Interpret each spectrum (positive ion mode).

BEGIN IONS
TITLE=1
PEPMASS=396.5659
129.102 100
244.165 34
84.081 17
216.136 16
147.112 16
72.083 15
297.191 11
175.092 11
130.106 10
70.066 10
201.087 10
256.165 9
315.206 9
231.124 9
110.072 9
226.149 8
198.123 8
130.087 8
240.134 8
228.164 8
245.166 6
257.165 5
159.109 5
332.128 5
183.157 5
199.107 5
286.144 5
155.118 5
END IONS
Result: Small ions: 147.112 C6H15N2O2+, 84.081 C5H10N+, 70.066 C4H8N+. Possible markers: 84.081 (lysine or pipecolate immonium). Observed at 45 s.

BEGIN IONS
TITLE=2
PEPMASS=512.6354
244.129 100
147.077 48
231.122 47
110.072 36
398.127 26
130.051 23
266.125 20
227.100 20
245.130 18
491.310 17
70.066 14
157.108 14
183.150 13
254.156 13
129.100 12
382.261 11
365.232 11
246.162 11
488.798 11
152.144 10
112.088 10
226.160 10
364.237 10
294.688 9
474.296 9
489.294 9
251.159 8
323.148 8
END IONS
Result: Small ions: 152.144 C10H18N+. Observed at 58 s.

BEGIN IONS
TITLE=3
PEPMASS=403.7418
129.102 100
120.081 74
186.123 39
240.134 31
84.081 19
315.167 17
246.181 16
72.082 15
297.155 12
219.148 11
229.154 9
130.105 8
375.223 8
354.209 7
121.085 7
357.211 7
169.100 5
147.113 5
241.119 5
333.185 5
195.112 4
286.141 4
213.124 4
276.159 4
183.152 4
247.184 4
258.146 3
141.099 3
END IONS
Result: Small ions: 84.081 C5H10N+. Possible markers: 84.081 (lysine or pipecolate immonium). Observed at 126 s.

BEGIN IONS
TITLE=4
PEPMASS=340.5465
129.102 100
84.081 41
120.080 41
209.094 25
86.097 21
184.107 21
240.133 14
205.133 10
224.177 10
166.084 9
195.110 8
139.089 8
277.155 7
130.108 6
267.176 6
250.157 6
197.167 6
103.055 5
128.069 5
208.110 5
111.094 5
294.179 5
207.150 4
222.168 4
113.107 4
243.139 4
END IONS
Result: Small ions: 103.055 C8H7+, 86.097 C5H12N+, 84.081 C5H10N+. Possible markers: 86.097 (leucine or isoleucine immonium), 84.081 (lysine or pipecolate immonium). Observed at 128 s.

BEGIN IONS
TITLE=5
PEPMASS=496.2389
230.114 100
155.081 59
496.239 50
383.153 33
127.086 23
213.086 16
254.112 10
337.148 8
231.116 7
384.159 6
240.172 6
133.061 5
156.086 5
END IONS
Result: C20H35N5NaO8+; most likely C20H35N5O8 as [M+Na]+. No structure assigned. This ion alone may not settle the call. Observed at 140 s.
Assigned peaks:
- 496.239: C20H35N5NaO8+ (precursor)
- 383.153: C14H24N4NaO7+ (C6H11NO lost)
- 240.172: C15H23NNa+
- 213.086: C9H13N2O4+
- 155.081: C7H11N2O2+
- 133.061: C4H9N2O3+
- 127.086: C6H11N2O+

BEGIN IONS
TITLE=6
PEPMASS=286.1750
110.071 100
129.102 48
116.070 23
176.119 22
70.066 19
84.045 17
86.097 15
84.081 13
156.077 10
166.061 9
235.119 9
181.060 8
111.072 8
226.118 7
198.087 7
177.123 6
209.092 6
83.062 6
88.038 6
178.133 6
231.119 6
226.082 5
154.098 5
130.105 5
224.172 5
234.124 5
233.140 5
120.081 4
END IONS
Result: Small ions: 116.070 C5H10NO2+, 110.071 C5H8N3+, 86.097 C5H12N+, 84.081 C5H10N+, 70.066 C4H8N+. Possible markers: 110.071 (histidine immonium), 70.066 (proline immonium). Observed at 146 s.

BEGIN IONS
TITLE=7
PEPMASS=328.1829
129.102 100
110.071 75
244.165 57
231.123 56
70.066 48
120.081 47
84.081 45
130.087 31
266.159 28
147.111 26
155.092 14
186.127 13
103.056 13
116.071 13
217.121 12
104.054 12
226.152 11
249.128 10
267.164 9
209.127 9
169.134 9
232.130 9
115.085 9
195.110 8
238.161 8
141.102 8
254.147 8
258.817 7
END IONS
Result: Small ions: 155.092 C6H11N4O+, 130.087 C6H12NO2+, 116.071 C5H10NO2+, 84.081 C5H10N+, 70.066 C4H8N+. Possible markers: 84.081 (lysine or pipecolate immonium), 70.066 (proline immonium). Observed at 165 s.

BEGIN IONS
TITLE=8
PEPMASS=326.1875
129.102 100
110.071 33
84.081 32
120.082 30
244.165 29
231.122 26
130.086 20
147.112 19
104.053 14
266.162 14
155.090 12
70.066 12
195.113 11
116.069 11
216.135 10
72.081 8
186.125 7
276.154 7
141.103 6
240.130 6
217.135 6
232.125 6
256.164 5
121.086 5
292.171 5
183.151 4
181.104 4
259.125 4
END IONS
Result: Small ions: 147.112 C6H15N2O2+, 141.103 C7H13N2O+, 130.086 C6H12NO2+, 84.081 C5H10N+, 72.081 C4H10N+, 70.066 C4H8N+. Possible markers: 84.081 (lysine or pipecolate immonium). Observed at 169 s.

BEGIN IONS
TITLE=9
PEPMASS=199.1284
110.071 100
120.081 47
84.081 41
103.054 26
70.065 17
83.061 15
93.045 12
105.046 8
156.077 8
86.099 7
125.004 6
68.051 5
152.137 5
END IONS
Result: Small ions: 84.081 C5H10N+, 83.061 C4H7N2+. Possible markers: 84.081 (lysine or pipecolate immonium). Observed at 171 s.

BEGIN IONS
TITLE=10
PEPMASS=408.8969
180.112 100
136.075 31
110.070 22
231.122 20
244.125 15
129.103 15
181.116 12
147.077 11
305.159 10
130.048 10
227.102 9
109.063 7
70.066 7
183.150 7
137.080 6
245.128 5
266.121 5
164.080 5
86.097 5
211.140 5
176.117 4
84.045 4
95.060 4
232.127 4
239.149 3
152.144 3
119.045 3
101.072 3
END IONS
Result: Small ions: 70.066 C4H8N+. Observed at 180 s.

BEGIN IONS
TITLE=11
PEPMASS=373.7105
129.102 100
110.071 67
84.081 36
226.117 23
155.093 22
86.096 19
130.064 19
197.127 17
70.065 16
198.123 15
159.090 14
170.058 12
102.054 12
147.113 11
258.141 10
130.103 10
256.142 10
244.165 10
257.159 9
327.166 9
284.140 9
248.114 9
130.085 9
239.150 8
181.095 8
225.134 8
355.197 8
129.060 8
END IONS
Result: Small ions: 110.071 C5H8N3+, 102.054 C4H8NO2+, 86.096 C5H12N+, 84.081 C5H10N+, 70.065 C4H8N+. Possible markers: 110.071 (histidine immonium), 86.096 (leucine or isoleucine immonium), 84.081 (lysine or pipecolate immonium). Observed at 188 s.

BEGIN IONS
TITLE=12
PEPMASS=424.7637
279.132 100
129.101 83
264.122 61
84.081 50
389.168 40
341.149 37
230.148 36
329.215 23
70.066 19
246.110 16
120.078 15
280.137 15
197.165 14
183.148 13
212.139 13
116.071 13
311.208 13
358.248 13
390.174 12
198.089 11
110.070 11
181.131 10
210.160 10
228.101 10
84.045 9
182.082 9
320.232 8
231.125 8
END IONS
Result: Small ions: 116.071 C5H10NO2+, 84.081 C5H10N+, 84.045 C4H6NO+, 70.066 C4H8N+. Possible markers: 84.081 (lysine or pipecolate immonium), 70.066 (proline immonium). Observed at 190 s.

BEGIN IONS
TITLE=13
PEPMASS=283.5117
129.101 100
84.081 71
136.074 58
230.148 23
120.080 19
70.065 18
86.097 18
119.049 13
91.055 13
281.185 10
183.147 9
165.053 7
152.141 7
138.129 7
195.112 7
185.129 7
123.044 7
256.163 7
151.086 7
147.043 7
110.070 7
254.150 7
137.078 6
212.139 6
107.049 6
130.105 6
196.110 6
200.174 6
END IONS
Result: Small ions: 70.065 C4H8N+. Possible markers: 70.065 (proline immonium). Observed at 190 s.

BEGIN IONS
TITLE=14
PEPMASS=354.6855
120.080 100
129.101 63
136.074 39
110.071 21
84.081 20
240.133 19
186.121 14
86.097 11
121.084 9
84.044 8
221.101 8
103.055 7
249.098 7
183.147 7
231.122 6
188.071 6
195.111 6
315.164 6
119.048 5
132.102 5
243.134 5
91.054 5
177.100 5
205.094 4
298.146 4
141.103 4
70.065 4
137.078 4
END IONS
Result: Small ions: 110.071 C5H8N3+, 103.055 C8H7+, 86.097 C5H12N+, 84.081 C5H10N+, 84.044 C4H6NO+. Possible markers: 110.071 (histidine immonium), 84.081 (lysine or pipecolate immonium). Observed at 190 s.

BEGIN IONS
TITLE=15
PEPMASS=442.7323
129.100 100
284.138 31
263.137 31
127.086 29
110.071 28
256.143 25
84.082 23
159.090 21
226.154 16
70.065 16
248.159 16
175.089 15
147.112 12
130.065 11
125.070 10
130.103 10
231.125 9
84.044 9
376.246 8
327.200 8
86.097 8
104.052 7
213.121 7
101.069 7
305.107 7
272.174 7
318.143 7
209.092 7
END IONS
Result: Small ions: 147.112 C6H15N2O2+, 130.065 C9H8N+, 110.071 C5H8N3+, 86.097 C5H12N+, 84.044 C4H6NO+, 70.065 C4H8N+. Possible markers: 110.071 (histidine immonium), 70.065 (proline immonium). Observed at 195 s.

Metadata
Source given for the study: food metagenome
Mass spectrometer: maXis
Sample metadata: extract: ethanol-water (19:1); setting: solid material, frozen; material: Cheese_cow_semi_hard_or_soft; method: C18 reverse phase UHPLC, ESI positive, Bruker maXis impact HD
Study: GFOP - Food - Beverage - Data set 1
Tags: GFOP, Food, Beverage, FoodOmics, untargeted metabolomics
